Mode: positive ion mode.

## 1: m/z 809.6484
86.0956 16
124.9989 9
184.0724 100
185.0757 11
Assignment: Probably SM 42:4;O2, C47H89N2O6P, as [M+H]+. Another ion of the same compound would help confirm this. Retention time: 15.5 min.
Peaks: 184.0724 = C5H15NO4P+; 124.9989 = C2H6O4P+; 86.0956 = C5H12N+

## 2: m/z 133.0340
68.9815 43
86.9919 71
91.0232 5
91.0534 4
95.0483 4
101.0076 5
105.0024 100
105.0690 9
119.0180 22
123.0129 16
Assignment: Reads as magnesium adduct ion (MgC3H9O4+). Retention time: 15.5 min.

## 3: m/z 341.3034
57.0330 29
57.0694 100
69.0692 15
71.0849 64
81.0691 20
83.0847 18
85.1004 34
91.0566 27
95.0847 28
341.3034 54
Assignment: Probably MG 18:0, C21H42O4, as [M+H-H2O]+. Retention time: 15.7 min.
Peaks: 341.3034 = precursor; 95.0847 = C7H11+; 85.1004 = C6H13+; 83.0847 = C6H11+; 81.0691 = C6H9+; 71.0849 = C5H11+; 69.0692 = C5H9+; 57.0694 = C4H9+; 57.0330 = C3H5O+

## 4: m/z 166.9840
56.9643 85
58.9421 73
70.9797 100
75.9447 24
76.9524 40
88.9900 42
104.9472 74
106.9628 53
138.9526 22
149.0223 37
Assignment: Likely inorganic or metal-containing ion. Retention time: 15.4 min.

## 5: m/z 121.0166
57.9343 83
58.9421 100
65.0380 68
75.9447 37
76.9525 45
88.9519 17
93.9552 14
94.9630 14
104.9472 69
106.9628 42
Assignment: Likely inorganic or metal-containing ion. Retention time: 15.5 min.

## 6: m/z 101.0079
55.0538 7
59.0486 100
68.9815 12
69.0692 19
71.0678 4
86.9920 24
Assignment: Reads as magnesium adduct ion (MgC2H5O3+). A better scan would help confirm this. Retention time: 15.4 min.

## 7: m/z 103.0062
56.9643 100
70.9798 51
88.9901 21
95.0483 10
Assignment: Reads as calcium adduct ion (CaC2H7O2+). Retention time: 15.5 min.

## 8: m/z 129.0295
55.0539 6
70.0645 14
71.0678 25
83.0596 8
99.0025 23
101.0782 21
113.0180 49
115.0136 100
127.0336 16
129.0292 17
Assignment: Reads as magnesium adduct ion (MgC6H5N2+). Retention time: 15.4 min.

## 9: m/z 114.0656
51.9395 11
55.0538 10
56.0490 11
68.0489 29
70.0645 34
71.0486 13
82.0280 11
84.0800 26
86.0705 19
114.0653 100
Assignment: Ion C4H8N3O+, likely [M+H]+ of C4H7N3O; structure open. Retention time: 15.6 min.

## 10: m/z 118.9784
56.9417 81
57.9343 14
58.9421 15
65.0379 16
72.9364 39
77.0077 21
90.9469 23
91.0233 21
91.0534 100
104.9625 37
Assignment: Reads as iron adduct ion (FeC2H7O2+). Retention time: 15.4 min.

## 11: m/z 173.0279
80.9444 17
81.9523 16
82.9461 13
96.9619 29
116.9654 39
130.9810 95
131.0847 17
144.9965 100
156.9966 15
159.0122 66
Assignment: Likely inorganic or metal-containing ion. A better scan would help confirm this. Retention time: 15.4 min.

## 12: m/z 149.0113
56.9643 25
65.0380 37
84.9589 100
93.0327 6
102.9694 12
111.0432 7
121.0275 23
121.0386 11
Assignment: Reads as calcium adduct ion (CaC3H9O4+). A better scan would help confirm this. Retention time: 15.6 min.

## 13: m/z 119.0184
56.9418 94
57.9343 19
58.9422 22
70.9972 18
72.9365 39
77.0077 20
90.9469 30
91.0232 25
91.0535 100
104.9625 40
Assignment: Likely inorganic or metal-containing ion. A better scan would help confirm this. Retention time: 15.4 min.

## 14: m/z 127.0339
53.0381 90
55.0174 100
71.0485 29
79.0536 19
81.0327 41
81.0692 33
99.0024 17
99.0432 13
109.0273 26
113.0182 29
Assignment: Losses from the precursor: C2H4 to 99.0024. Low-mass fragments fit 53.0381 C4H5+. Retention time: 15.4 min.

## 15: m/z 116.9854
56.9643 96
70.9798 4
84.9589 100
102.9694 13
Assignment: Likely inorganic or metal-containing ion. Retention time: 15.4 min.

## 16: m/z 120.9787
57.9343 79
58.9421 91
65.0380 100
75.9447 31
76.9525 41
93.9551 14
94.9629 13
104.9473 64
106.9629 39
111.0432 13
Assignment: Likely inorganic or metal-containing ion. Retention time: 15.4 min.

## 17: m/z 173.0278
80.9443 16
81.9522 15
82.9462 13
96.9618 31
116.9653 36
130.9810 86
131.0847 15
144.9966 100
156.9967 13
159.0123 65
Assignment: Likely inorganic or metal-containing ion. A better scan would help confirm this. Retention time: 15.6 min.

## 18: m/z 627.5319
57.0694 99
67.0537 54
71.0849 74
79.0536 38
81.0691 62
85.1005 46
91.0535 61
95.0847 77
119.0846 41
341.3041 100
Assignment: Ion formula probably C41H71O4+. Retention time: 15.4 min.
Peaks: 119.0846 = C9H11+; 95.0847 = C7H11+; 91.0535 = C7H7+; 85.1005 = C6H13+; 81.0691 = C6H9+; 79.0536 = C6H7+; 71.0849 = C5H11+; 67.0537 = C5H7+; 57.0694 = C4H9+

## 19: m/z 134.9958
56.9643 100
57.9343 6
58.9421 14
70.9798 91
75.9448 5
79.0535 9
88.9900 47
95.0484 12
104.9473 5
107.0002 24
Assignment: Reads as calcium adduct ion (CaC2H7O4+). Retention time: 15.7 min.

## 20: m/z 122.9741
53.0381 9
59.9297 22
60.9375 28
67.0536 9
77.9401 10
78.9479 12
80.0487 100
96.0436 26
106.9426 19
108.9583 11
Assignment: Unassigned. Retention time: 15.7 min.

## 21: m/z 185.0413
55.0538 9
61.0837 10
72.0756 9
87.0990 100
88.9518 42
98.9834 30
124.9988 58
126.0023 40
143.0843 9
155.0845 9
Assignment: Low-mass fragments fit 55.0538 C4H7+. Retention time: 15.4 min.

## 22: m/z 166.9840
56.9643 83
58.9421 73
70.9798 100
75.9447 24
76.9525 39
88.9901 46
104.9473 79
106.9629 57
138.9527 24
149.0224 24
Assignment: Likely inorganic or metal-containing ion. Retention time: 15.6 min.

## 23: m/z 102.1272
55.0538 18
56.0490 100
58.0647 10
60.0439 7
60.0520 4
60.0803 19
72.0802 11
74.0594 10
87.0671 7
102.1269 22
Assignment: Ion C6H16N+, likely [M+H]+ of C6H15N; structure open. Retention time: 15.8 min.

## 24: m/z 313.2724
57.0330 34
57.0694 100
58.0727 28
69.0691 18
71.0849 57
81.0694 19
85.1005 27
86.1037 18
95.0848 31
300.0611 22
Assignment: Tentatively the lipid MG 16:0 (C19H38O4, [M+H-H2O]+). Retention time: 15.5 min.
Peaks: 95.0848 = C7H11+; 85.1005 = C6H13+; 81.0694 = C6H9+; 71.0849 = C5H11+; 69.0691 = C5H9+; 57.0694 = C4H9+; 57.0330 = C3H5O+

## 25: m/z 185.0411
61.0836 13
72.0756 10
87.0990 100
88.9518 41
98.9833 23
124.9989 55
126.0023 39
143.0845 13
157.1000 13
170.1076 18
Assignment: Ion formula probably C6H10NaO5+. Possibly formed in the source. Some main peaks are unassigned, so the spectrum may be mixed. Retention time: 15.6 min.

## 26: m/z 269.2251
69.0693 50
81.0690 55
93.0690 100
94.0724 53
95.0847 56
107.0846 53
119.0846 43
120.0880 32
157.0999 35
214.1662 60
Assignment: Ion formula probably C20H29+. Retention time: 15.7 min.
Peaks: 157.0999 = C12H13+; 119.0846 = C9H11+; 107.0846 = C8H11+; 95.0847 = C7H11+; 93.0690 = C7H9+; 81.0690 = C6H9+; 69.0693 = C5H9+
Structure candidates for C20H28 [M+H]+, most likely first: Anhydrovitamin A, C=CC(C)=CC=CC(C)=CC=C1C(C)=CCCC1(C)C: 12%; C=C1CCC2C3CCC4CCCCC4=CC3=CCC12C: 3%; something else: 85%

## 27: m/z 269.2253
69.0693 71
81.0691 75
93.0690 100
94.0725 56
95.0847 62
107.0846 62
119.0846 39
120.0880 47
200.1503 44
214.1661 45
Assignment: Ion formula probably C20H29+. Retention time: 15.5 min.
Peaks: 119.0846 = C9H11+; 107.0846 = C8H11+; 95.0847 = C7H11+; 93.0690 = C7H9+; 81.0691 = C6H9+; 69.0693 = C5H9+

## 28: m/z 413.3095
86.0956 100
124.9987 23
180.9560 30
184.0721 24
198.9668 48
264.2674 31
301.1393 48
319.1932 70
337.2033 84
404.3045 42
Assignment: Low-mass fragments fit 86.0956 C5H12N+. Retention time: 15.5 min.

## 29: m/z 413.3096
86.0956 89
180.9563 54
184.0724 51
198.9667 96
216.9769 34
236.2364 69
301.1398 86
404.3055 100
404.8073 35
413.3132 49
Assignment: Low-mass fragments fit 86.0956 C5H12N+. Retention time: 15.7 min.

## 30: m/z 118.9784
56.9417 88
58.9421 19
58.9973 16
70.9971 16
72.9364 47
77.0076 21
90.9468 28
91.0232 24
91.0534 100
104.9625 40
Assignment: Reads as iron adduct ion (FeC2H7O2+). Retention time: 15.8 min.

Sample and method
Organism: Homo sapiens
Acquired on: Orbitrap Fusion Lumos
Preparation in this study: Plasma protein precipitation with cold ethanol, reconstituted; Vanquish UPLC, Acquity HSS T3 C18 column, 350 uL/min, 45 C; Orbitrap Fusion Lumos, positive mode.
Material: plasma (NIST RM 8231 suite)
Extract: cold ethanol protein precipitation
Method: C18 HSS T3, positive mode
Group: suite 3 material A
Data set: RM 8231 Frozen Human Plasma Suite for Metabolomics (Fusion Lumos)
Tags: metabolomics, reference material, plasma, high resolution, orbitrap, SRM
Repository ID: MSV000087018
